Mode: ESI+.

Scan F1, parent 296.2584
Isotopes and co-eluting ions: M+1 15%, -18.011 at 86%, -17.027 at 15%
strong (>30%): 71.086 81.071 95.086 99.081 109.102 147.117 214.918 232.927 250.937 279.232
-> Mass differences fit NH3 to 279.232. Assigned ions: 279.232 C18H31O2+, 147.117 C11H15+, 99.081 C6H11O+, 95.086 C7H11+. Ion formula C18H34NO2+; adduct and structure open. (p = 0.95). Retention 6.6 min. Energy setting: 30.

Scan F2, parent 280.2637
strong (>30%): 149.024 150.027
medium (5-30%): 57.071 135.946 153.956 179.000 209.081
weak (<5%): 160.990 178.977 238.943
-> Tentative composition C18H34NO+. This spectrum alone may not be enough to confirm it. Some main peaks are unassigned, so the spectrum may be mixed. The spectrum may be mixed. Retention 6.7 min. Energy setting: 30.

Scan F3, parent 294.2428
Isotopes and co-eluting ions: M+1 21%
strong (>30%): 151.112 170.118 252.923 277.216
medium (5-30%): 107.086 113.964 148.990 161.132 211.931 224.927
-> Mass differences fit NH3 to 277.216. Assigned ions: 170.118 C9H16NO2+, 151.112 C10H15O+. Ion formula C18H32NO2+; adduct and structure open. Retention 6.8 min. Energy setting: 30.

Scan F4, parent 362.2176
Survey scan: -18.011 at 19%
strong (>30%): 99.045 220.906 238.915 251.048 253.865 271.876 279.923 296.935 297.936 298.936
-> Tentative composition C17H32NO7+. This spectrum alone may not be enough to confirm it. Some main peaks are unassigned, so the spectrum may be mixed. Retention 6.9 min. Energy setting: 30.

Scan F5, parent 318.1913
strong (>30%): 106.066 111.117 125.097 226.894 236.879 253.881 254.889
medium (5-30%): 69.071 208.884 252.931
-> Tentative composition C15H28NO6+. This spectrum alone may not be enough to confirm it. (p = 0.74) The spectrum may be mixed. Retention 6.9 min. Energy setting: 30.

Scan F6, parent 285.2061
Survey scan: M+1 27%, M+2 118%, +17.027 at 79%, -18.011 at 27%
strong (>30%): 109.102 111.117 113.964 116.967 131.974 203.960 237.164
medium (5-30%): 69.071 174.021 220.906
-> No confident formula. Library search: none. Retention 6.9 min. Energy setting: 30.

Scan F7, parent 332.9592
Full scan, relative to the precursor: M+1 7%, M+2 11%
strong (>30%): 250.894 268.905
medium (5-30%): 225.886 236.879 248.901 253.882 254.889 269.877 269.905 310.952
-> Likely inorganic or metal-containing ion. (p = 0.80). Retention 6.9 min. Energy setting: 30.

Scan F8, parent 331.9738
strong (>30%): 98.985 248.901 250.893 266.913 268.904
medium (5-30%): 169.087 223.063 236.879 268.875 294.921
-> Likely inorganic or metal-containing ion. (p = 0.80) The spectrum may be mixed. Retention 6.9 min. Energy setting: 30.

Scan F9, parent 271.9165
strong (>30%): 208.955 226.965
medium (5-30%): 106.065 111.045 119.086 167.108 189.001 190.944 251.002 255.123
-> No confident formula. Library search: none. Retention 6.9 min. Energy setting: 30.

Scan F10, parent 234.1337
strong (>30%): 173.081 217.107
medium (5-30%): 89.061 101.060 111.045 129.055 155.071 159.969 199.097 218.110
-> Mass differences fit NH3 to 217.107. Fragment formulas: 217.107 C10H17O5+, 173.081 C8H13O4+. Likely Lactone G (AA-DEG), O=C1CCCCC(=O)OCCOCCO1 (C10H16O5, [M+NH4]+). (p = 0.83). Retention 7.1 min. Energy setting: 30.
Structure candidates for C10H16O5 [M+NH4]+, most likely first: Lactone G (AA-DEG), O=C1CCCCC(=O)OCCOCCO1 83%; none of these 17%

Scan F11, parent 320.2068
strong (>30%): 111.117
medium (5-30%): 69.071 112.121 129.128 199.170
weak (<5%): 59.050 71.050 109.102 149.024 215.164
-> Fragments: 199.170 C12H23O2+, 129.128 C8H17O+, 111.117 C8H15+, 69.071 C5H9+. C15H30NO6+; most likely C15H26O6 as [M+NH4]+. No structure assigned. (p = 0.78) The spectrum may be mixed. Retention 7.1 min. Energy setting: 30.

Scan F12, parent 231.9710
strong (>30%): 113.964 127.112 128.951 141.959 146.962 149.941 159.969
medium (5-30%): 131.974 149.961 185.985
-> Likely inorganic or metal-containing ion. (p = 0.80). Retention 7.2 min. Energy setting: 30.

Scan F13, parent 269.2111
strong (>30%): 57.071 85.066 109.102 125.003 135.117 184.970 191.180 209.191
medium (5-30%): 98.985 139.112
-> Mass differences fit C2H4O2 to 209.191. No confident formula. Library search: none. The spectrum may be mixed. Retention 7.2 min. Energy setting: 30.

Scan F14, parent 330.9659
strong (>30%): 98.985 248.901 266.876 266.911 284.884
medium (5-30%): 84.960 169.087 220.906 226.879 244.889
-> Likely inorganic or metal-containing ion. (p = 0.80) The spectrum may be mixed. Retention 7.3 min. Energy setting: 30.

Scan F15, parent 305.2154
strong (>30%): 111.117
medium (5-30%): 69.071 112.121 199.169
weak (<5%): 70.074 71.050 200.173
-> Candidate ion formulas, none certain: C16H33O3S+ 0.17. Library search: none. The spectrum may be mixed. Retention 7.4 min. Energy setting: 30.

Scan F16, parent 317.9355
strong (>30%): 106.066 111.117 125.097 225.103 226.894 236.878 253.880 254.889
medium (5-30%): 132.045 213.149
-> No confident formula. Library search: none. The spectrum may be mixed. Retention 7.5 min. Energy setting: 30.

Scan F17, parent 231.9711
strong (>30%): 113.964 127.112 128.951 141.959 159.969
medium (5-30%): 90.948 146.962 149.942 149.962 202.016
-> Likely inorganic or metal-containing ion. (p = 0.80). Retention 7.5 min. Energy setting: 30.

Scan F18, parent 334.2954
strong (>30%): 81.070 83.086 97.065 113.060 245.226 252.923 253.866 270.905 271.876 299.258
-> Mass differences fit H2O + NH3 to 299.258. Assigned ions: 113.060 C6H9O2+, 97.065 C6H9O+, 83.086 C6H11+, 81.070 C6H9+. C18H40NO4+; most likely C18H36O4 as [M+NH4]+. No structure assigned. (p = 0.71) The spectrum may be mixed. Retention 7.7 min. Energy setting: 30.
Structure candidates for C18H36O4 [M+NH4]+, most likely first: 6,7-dihydroxyoctadecanoic acid, CCCCCCCCCCCC(O)C(O)CCCCC(=O)O 8%; 11,12-dihydroxyoctadecanoic acid, CCCCCCC(O)C(O)CCCCCCCCCC(=O)O 4%; 8,9-dihydroxyoctadecanoic acid, CCCCCCCCCC(O)C(O)CCCCCCC(=O)O 4%; none of these 84%

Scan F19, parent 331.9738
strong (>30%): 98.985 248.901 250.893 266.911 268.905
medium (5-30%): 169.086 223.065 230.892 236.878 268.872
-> Likely inorganic or metal-containing ion. (p = 0.80) The spectrum may be mixed. Retention 7.7 min. Energy setting: 30.

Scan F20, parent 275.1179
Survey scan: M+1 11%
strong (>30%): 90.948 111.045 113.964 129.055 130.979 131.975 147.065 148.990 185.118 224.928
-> Probably not a sample metabolite as such: iron adduct ion, FeC11H25NO3+. (p = 0.91). Retention 7.7 min. Energy setting: 30.

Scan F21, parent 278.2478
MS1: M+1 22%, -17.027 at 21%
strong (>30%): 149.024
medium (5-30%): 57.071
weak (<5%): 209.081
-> Ion formula C18H32NO+; adduct and structure open. This ion alone may not settle the call. Some main peaks are unassigned, so the spectrum may be mixed. Retention 7.8 min. Energy setting: 30.

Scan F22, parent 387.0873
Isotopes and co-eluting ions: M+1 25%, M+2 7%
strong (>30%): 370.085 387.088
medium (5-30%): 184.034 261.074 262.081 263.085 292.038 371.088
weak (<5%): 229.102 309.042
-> Candidate ion formulas, none certain: C24H19OS2+ 0.10. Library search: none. Retention 7.8 min. Energy setting: 30.

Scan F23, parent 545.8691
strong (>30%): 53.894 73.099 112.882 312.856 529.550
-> Likely inorganic or metal-containing ion. (p = 0.65). Retention 7.9 min. Energy setting: 30.

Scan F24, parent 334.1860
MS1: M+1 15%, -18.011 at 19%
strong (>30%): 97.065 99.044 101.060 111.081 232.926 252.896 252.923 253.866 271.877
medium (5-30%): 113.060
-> Tentative composition C15H28NO7+. This spectrum alone may not be enough to confirm it. Retention 8.1 min. Energy setting: 30.

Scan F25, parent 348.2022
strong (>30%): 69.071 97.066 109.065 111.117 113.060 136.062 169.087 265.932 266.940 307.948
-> No confident formula. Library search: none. The spectrum may be mixed. Retention 8.1 min. Energy setting: 30.

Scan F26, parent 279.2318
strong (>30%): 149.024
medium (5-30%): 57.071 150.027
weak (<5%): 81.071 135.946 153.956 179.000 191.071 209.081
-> Tentative composition C18H31O2+. This spectrum alone may not be enough to confirm it. Some main peaks are unassigned, so the spectrum may be mixed. The spectrum may be mixed. Retention 8.5 min. Energy setting: 30.

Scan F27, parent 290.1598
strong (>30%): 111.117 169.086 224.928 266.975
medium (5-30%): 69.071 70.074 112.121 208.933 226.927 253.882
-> Peaks explained: 169.086 C9H13O3+, 111.117 C8H15+, 69.071 C5H9+. Tentative composition C13H24NO6+. Some main peaks are unassigned, so the spectrum may be mixed. The spectrum may be mixed. Retention 8.7 min. Energy setting: 30.

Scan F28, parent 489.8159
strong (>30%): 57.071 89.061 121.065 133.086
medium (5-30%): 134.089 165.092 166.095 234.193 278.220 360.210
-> No confident formula. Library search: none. The spectrum may be mixed. Retention 8.9 min. Energy setting: 30.

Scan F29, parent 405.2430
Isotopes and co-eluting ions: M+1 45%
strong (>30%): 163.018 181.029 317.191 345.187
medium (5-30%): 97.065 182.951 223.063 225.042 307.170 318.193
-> No confident formula. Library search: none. Retention 9.0 min. Energy setting: 30.

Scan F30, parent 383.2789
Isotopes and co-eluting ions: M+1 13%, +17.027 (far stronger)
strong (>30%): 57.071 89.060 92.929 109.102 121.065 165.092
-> Fragment formulas: 121.065 C8H9O+, 57.071 C4H9+. Likely Triton X-45(n=4), CC(C)(C)CC(C)(C)c1ccc(OCCOCCOCCOCCO)cc1 (C22H38O5, [M+H]+). (p = 0.72). Retention 9.1 min. Energy setting: 30.
Structure candidates for C22H38O5 [M+H]+, most likely first: Triton X-45(n=4), CC(C)(C)CC(C)(C)c1ccc(OCCOCCOCCOCCO)cc1 72%; none of these 28%

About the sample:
Study organism: Reticulitermes speratus
Instrument: Q Exactive
This injection: tissue: King food; isolate: KF_MT552; organism: Reticulitermes speratus
